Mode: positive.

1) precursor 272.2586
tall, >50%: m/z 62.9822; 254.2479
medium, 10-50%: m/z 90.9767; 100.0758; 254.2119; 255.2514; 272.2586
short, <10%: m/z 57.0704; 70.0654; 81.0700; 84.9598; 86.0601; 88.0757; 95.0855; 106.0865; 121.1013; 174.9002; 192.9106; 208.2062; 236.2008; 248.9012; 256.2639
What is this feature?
Ion formula C16H34NO2+; adduct and structure open. Some main peaks are unassigned, so the spectrum may be mixed. tR 4.4 min.

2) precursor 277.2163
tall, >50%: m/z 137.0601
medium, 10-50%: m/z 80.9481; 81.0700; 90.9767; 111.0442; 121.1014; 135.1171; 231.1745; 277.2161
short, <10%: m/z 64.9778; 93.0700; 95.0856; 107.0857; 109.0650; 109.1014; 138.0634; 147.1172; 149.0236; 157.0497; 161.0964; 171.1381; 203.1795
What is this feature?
A weak lead: FA 18:3;O, C18H30O3, [M+H-H2O]+. This scan alone may not settle the call. tR 4.4 min.
Annotated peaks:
- 81.0700: C6H9+
- 93.0700: C7H9+
- 95.0856: C7H11+
- 107.0857: C8H11+
- 109.0650: C7H9O+
- 109.1014: C8H13+
- 111.0442: C6H7O2+
- 121.1014: C9H13+
- 135.1171: C10H15+
- 137.0601: C8H9O2+
- 147.1172: C11H15+
- 161.0964: C11H13O+
- 171.1381: C10H19O2+
- 203.1795: C15H23+ (loss of C3H6O2)
- 231.1745: C16H23O+ (loss of C2H6O)
- 277.2161: C18H29O2+ precursor

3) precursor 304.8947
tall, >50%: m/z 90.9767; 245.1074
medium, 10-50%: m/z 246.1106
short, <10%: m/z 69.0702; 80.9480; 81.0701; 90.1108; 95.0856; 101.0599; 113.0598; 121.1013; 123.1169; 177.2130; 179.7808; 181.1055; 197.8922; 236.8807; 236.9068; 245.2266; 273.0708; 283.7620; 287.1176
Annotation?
Reads as inorganic or metal-containing ion. This scan alone may not settle the call. tR 4.4 min.

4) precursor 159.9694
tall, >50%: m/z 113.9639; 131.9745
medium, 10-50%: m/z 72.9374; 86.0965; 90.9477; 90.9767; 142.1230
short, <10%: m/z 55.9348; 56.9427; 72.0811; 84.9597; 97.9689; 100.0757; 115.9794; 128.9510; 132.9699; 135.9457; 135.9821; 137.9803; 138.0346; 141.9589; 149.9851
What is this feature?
Reads as inorganic or metal-containing ion. tR 4.4 min.

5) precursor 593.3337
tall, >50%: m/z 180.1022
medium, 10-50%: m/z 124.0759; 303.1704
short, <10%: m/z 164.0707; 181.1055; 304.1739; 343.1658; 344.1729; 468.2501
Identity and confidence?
Tentatively Urobilinogen, CCC1=C(C)C(Cc2[nH]c(Cc3[nH]c(CC4NC(=O)C(C)=C4CC)c(C)c3CCC(=O)O)c(CCC(=O)O)c2C)NC1=O (C33H44N4O6, [M+H]+). Likely class: Tetrapyrroles and derivatives. tR 4.4 min.
Annotated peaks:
- 124.0759: C7H10NO+
- 180.1022: C10H14NO2+
- 303.1704: C17H23N2O3+
Structure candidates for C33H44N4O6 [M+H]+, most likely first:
- Urobilinogen, CCC1=C(C)C(Cc2[nH]c(Cc3[nH]c(CC4NC(=O)C(C)=C4CC)c(C)c3CCC(=O)O)c(CCC(=O)O)c2C)NC1=O: 0.65
- CCC1=C(C)C(Cc2[nH]c(Cc3[nH]c(CC4NC(=O)C(CC)=C4C)c(C)c3CCC(=O)O)c(CCC(=O)O)c2C)NC1=O: 0.06
- something else: 0.29

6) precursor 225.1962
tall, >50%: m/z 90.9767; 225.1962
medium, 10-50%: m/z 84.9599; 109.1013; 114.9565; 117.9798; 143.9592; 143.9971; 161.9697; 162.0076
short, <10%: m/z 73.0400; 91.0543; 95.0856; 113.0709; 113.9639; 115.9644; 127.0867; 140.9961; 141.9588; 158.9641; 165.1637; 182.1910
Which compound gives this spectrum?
Ion formula probably C13H25N2O+. This spectrum alone may not be enough to confirm it. Some main peaks are unassigned, so the spectrum may be mixed. tR 4.4 min.

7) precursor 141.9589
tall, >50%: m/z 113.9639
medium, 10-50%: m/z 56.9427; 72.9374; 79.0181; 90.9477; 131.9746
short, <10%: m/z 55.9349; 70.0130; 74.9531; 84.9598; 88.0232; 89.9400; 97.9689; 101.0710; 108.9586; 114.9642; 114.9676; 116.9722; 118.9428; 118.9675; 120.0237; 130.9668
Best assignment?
Reads as inorganic or metal-containing ion. tR 4.4 min.

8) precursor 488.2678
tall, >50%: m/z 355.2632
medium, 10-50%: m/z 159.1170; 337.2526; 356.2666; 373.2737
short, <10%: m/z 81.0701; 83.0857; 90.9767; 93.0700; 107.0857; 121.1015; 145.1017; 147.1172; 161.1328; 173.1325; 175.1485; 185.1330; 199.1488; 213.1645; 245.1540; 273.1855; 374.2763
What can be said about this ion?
Fragments with one fitting formula: 173.1325 C13H17+, 161.1328 C12H17+, 159.1170 C12H15+, 147.1172 C11H15+, 145.1017 C11H13+, 121.1015 C9H13+, 107.0857 C8H11+, 93.0700 C7H9+, 83.0857 C6H11+, 81.0701 C6H9+. No formula scored well. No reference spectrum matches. tR 4.5 min.

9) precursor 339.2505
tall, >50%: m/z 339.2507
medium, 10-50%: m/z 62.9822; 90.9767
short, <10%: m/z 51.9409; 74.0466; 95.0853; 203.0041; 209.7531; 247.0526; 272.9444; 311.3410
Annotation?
Ion formula C18H36NaO4+; adduct and structure open. This ion alone may not settle the call. tR 4.5 min.

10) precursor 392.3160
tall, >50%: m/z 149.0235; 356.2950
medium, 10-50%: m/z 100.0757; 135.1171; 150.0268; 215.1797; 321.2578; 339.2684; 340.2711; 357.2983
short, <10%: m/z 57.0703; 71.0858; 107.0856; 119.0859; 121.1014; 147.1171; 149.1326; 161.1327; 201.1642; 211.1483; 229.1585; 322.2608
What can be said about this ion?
[M+H]+ of C24H41NO3; a weak lead is CC(CCC(N)=O)C1CCC2C3CCC4CC(O)CCC4(C)C3CC(O)C12C or something close to it. tR 4.5 min.
Annotated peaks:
- 57.0703: C4H9+
- 71.0858: C5H11+
- 100.0757: C5H10NO+
- 107.0856: C8H11+
- 119.0859: C9H11+
- 121.1014: C9H13+
- 135.1171: C10H15+
- 147.1171: C11H15+
- 149.0235: C8H5O3+
- 149.1326: C11H17+
- 161.1327: C12H17+
- 201.1642: C15H21+
- 211.1483: C16H19+
- 215.1797: C16H23+
- 321.2578: C24H33+ (loss of H9NO3)
- 339.2684: C24H35O+ (loss of 2 H2O + NH3)
- 356.2950: C24H38NO+ (loss of 2 H2O)
Structure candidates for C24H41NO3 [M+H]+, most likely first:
- CC(CCC(N)=O)C1CCC2C3CCC4CC(O)CCC4(C)C3CC(O)C12C: 0.38
- CC(CCC(N)=O)C1CCC2C3C(O)CC4CC(O)CCC4(C)C3CCC12C: 0.11
- something else: 0.51

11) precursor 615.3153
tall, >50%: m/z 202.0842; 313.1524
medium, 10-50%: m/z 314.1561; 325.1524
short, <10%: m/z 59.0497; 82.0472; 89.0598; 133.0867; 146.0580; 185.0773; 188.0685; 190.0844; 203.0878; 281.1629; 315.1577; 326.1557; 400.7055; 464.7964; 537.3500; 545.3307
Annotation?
Likely Urobilinogen, CCC1=C(C)C(Cc2[nH]c(Cc3[nH]c(CC4NC(=O)C(C)=C4CC)c(C)c3CCC(=O)O)c(CCC(=O)O)c2C)NC1=O (C33H44N4O6, [M+Na]+). tR 4.5 min.
Annotated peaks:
- 59.0497: C3H7O+
- 146.0580: C7H9NNaO+
- 188.0685: C9H11NNaO2+
- 202.0842: C10H13NNaO2+
- 313.1524: C16H22N2NaO3+
- 325.1524: C17H22N2NaO3+
Structure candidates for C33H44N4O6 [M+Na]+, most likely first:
- Urobilinogen, CCC1=C(C)C(Cc2[nH]c(Cc3[nH]c(CC4NC(=O)C(C)=C4CC)c(C)c3CCC(=O)O)c(CCC(=O)O)c2C)NC1=O: 0.72
- CCC1=C(C)C(Cc2[nH]c(Cc3[nH]c(CC4NC(=O)C(CC)=C4C)c(C)c3CCC(=O)O)c(CCC(=O)O)c2C)NC1=O: 0.08
- something else: 0.20

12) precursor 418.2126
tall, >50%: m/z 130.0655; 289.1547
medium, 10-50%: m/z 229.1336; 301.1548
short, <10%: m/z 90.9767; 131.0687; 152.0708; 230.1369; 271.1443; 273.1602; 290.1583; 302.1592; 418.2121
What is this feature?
Likely formula C25H27N3O3 ([M+H]+, ion C25H28N3O3+). tR 4.5 min.
Annotated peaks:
- 130.0655: C9H8N+
- 229.1336: C14H17N2O+
- 289.1547: C16H21N2O3+
- 301.1548: C17H21N2O3+
- 418.2121: C25H28N3O3+ precursor

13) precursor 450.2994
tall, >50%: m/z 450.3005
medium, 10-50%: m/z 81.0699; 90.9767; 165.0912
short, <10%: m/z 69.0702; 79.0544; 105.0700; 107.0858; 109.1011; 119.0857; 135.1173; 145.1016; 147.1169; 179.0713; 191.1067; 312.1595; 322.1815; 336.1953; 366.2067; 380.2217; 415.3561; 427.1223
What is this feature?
Fragments with one fitting formula: 147.1169 C11H15+, 145.1016 C11H13+, 135.1173 C10H15+, 119.0857 C9H11+, 109.1011 C8H13+, 107.0858 C8H11+, 105.0700 C8H9+, 81.0699 C6H9+, 79.0544 C6H7+, 69.0702 C5H9+. No formula scored well. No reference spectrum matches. tR 4.5 min.

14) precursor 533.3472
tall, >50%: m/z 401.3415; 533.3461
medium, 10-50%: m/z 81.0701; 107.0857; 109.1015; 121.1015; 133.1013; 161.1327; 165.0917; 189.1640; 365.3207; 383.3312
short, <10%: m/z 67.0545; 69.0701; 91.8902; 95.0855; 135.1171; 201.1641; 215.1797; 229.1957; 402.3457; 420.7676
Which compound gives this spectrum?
Tentative formulas, best first: C31H49O7+ (score 0.83, explains 92%). If right, neutral C31H48O7, [M+H]+. Under C31H49O7+: main product ions: 401.3415 C27H45O2+, 383.3312 C27H43O+, 365.3207 C27H41+, 229.1957 C17H25+, 215.1797 C16H23+, 201.1641 C15H21+, 189.1640 C14H21+, 165.0917 C10H13O2+, 161.1327 C12H17+, 135.1171 C10H15+, 133.1013 C10H13+, 121.1015 C9H13+, 109.1015 C8H13+, 107.0857 C8H11+, 95.0855 C7H11+, 81.0701 C6H9+, 69.0701 C5H9+, 67.0545 C5H7+. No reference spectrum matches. tR 4.5 min.

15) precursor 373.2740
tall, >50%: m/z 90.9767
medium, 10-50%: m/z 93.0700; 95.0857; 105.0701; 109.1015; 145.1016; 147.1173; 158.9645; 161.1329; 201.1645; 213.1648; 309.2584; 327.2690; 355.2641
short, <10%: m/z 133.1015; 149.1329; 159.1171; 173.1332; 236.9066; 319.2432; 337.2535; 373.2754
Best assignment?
Ion formula C24H37O3+; adduct and structure open. Likely class: Steroids and steroid derivatives. Possibly formed in the source. tR 4.5 min.
Annotated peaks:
- 93.0700: C7H9+
- 95.0857: C7H11+
- 105.0701: C8H9+
- 109.1015: C8H13+
- 133.1015: C10H13+
- 145.1016: C11H13+
- 147.1173: C11H15+
- 149.1329: C11H17+
- 159.1171: C12H15+
- 161.1329: C12H17+
- 173.1332: C13H17+
- 201.1645: C15H21+
- 213.1648: C16H21+
- 309.2584: C23H33+ (loss of CH2O2 + H2O)
- 319.2432: C24H31+ (loss of 3 H2O)
- 327.2690: C23H35O+ (loss of CH2O2)
- 337.2535: C24H33O+ (loss of 2 H2O)
- 355.2641: C24H35O2+ (loss of H2O)
- 373.2754: C24H37O3+ precursor

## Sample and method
Sample origin: Homo sapiens
Mass spectrometer: Q Exactive
Preparation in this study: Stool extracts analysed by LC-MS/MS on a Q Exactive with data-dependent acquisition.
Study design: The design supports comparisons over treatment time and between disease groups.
Clinical group: Crohn's disease
Time: week 6
Material: feces
Data set: Untargeted Metabolomics Samples UCSD
Accession: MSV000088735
